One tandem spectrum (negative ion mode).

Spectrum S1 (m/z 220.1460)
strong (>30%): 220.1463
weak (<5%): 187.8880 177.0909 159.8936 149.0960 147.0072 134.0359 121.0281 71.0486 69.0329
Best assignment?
Formula candidates: C12H18N3O- (score 0.43, explains 77%). tR 68 s. Collision energy 21.5.

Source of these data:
Source: Solanum lycopersicum
Instrument: Thermo Q Exactive Plus Orbitrap
Strain: Moneymaker
Material: roots
Method: C30 reversed phase, negative mode
Extract: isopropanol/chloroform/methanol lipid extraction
Treatment: control (no waterlogging)
Run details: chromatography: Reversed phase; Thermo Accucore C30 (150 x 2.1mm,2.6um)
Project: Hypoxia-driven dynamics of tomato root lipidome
